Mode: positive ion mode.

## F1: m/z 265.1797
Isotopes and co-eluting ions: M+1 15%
strong (>30%): 265.1795 [C16H25O3+ precursor]
medium (5-30%): 209.1173 [C12H17O3+] 228.9655
weak (<5%): 57.0699 [C4H9+] 111.0420
ID: Ion formula probably C16H25O3+. Estimated probability 0.79. Elutes at 143 s. Collision energy 23.
Ranked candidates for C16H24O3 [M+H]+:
- 9% Methyl 3,5-di-tert-butyl-4-hydroxybenzoate, COC(=O)c1cc(C(C)(C)C)c(O)c(C(C)(C)C)c1
- 4% methyl 5-tert-butyl-2-(2-methylpropoxy)benzoate, COC(=O)c1cc(C(C)(C)C)ccc1OCC(C)C
- 87% not listed

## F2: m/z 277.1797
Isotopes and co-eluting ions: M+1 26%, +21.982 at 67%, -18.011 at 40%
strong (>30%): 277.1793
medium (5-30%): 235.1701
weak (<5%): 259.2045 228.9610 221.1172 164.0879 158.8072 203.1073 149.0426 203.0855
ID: Ion formula probably C17H25O3+. Elutes at 141 s. Collision energy 23.

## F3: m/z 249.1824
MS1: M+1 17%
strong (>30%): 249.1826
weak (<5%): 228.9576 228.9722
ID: Ion formula probably C14H26NaO2+. May be an in-source fragment. Elutes at 144 s. Collision energy 23.

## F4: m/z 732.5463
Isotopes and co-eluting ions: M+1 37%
strong (>30%): 117.0910 [C6H13O2+] 175.1328 [C9H19O3+]
medium (5-30%): 80.9479 115.0758 [C6H11O2+] 233.1752 [C12H25O4+] 692.6308 641.6550
ID: Likely PPG (12), CC(O)COC(C)COC(C)COC(C)COC(C)COC(C)COC(C)COC(C)COC(C)COC(C)COC(C)COC(C)CO (C36H74O13, [M+NH4]+). Likely class: Organooxygen compounds. Estimated probability 0.86. Elutes at 145 s. Collision energy 23.
Ranked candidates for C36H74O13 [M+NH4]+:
- 86% PPG (12), CC(O)COC(C)COC(C)COC(C)COC(C)COC(C)COC(C)COC(C)COC(C)COC(C)COC(C)COC(C)CO
- 14% not listed

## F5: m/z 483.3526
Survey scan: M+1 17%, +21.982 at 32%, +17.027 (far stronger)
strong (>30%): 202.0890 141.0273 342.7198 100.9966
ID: Ion formula probably C24H51O9+. This scan alone may not settle the call. Much of the strong signal is not assigned to this ion. Elutes at 137 s. Collision energy 23.

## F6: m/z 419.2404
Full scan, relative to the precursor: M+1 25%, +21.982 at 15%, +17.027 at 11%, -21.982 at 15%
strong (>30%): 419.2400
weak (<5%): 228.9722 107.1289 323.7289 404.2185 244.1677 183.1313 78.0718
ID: Ion formula probably C22H36NaO6+. Another ion of the same compound would help confirm this. Elutes at 142 s. Collision energy 23.

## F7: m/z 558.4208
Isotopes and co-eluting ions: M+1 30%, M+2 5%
strong (>30%): 117.0910 [C6H13O2+] 59.0491 [C3H7O+] 175.1328 [C9H19O3+]
medium (5-30%): 233.1749 [C12H25O4+] 115.0754 [C6H11O2+] 541.3945 [C27H57O10+] 291.2166 [C15H31O5+] 228.9610 228.9738
weak (<5%): 151.1597 165.1037 64.0888 470.7767 499.1852 150.8918
ID: Likely PPG (9), CC(O)COC(C)COC(C)COC(C)COC(C)COC(C)COC(C)COC(C)COC(C)CO (C27H56O10, [M+NH4]+). Likely class: Organooxygen compounds. Estimated probability 0.86. Elutes at 139 s. Collision energy 23.
Ranked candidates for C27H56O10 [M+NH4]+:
- 86% PPG (9), CC(O)COC(C)COC(C)COC(C)COC(C)COC(C)COC(C)COC(C)COC(C)CO
- 14% not listed

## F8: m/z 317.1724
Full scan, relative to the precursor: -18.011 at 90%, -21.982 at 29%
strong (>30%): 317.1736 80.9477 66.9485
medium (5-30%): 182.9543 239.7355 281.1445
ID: Ion formula probably C17H26NaO4+. This scan alone may not settle the call. Elutes at 144 s. Collision energy 23.

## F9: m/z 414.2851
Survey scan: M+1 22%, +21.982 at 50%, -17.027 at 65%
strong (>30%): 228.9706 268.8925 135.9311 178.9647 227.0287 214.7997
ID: Ion formula probably C22H40NO6+. Another ion of the same compound would help confirm this. Much of the strong signal is not assigned to this ion. Elutes at 141 s. Collision energy 23.

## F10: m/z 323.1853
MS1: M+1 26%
strong (>30%): 323.1848 [C18H27O5+ precursor]
medium (5-30%): 163.1116 [C11H15O+]
weak (<5%): 267.1228 [C14H19O5+] 161.0809 [C7H13O4+] 101.0596 [C5H9O2+] 228.9702 83.0491 [C5H7O+] 185.9234 237.8521
ID: Ion formula probably C18H27O5+. This scan alone may not settle the call. Estimated probability 0.80. Elutes at 141 s. Collision energy 23.

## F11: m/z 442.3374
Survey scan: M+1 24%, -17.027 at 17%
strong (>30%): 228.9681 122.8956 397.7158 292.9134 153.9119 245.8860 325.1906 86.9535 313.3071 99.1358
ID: Ion formula probably C21H48NO8+. Another ion of the same compound would help confirm this. Much of the strong signal is not assigned to this ion. Elutes at 145 s. Collision energy 23.

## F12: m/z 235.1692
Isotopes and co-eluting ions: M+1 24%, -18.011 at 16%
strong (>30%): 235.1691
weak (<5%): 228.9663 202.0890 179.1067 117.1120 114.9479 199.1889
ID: The ion is C15H23O2+. This scan alone may not settle the call. Elutes at 144 s. Collision energy 23.

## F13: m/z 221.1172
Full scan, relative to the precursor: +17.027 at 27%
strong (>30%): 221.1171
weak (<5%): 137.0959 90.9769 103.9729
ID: Ion formula probably C13H17O3+. Elutes at 139 s. Collision energy 23.

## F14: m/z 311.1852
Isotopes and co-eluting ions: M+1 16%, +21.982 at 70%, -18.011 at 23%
strong (>30%): 107.0491 [C7H7O+]
medium (5-30%): 149.0598 [C9H9O2+] 80.9479 311.1834 [C17H27O5+ precursor] 82.9449 255.0512 69.0818
weak (<5%): 207.9627 89.9248 228.9633 50.9451
ID: Ion formula probably C17H27O5+. Another ion of the same compound would help confirm this. Estimated probability 0.69. Elutes at 139 s. Collision energy 23.

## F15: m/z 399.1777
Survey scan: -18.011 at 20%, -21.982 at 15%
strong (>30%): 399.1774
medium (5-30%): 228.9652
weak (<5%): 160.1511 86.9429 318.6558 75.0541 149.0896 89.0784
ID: Ion formula probably C21H28NaO6+. This scan alone may not settle the call. Elutes at 138 s. Collision energy 23.

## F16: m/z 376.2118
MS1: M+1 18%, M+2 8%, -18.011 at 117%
strong (>30%): 202.0781 [C16H10+•]
medium (5-30%): 376.2155 [C21H30NO5+ precursor] 205.8413 88.0517 102.9295
ID: Ion formula probably C21H30NO5+. Another ion of the same compound would help confirm this. Estimated probability 0.70. Elutes at 141 s. Collision energy 23.

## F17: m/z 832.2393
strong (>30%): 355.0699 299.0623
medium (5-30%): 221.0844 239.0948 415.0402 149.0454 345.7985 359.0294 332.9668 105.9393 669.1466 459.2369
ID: Likely siloxane background ion. Estimated probability 0.95. Elutes at 142 s. Collision energy 23.

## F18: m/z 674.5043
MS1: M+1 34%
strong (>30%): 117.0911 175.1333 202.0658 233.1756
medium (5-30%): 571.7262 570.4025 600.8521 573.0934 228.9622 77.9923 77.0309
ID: The ion is C33H72NO12+. This scan alone may not settle the call. Elutes at 137 s. Collision energy 23.

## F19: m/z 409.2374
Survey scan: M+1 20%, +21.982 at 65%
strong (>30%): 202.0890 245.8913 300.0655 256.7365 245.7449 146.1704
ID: Ion formula probably C26H33O4+. This scan alone may not settle the call. Much of the strong signal is not assigned to this ion. Elutes at 138 s. Collision energy 23.

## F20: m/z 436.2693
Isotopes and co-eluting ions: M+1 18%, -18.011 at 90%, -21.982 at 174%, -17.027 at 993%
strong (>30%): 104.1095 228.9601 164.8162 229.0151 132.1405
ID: Ion formula probably C24H38NO6+. Another ion of the same compound would help confirm this. Elutes at 136 s. Collision energy 23.

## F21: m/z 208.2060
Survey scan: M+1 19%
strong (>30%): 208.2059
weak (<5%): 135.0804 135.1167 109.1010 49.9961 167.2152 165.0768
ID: Ion formula probably C14H26N+. Elutes at 144 s. Collision energy 23.

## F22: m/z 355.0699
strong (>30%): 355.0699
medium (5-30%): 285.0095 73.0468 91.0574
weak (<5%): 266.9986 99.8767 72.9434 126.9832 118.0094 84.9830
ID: Likely siloxane background ion. Estimated probability 0.95. Elutes at 137 s. Collision energy 23.

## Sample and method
Sample origin: Homo sapiens
Instrument: Thermo Orbitrap Exploris 240
Strain: HFF-hTERT fibroblasts
Material: cultured fibroblast cells
Treatment: HCMV infection (TB40/E-GFP)
Time: 24 hours post infection
Study: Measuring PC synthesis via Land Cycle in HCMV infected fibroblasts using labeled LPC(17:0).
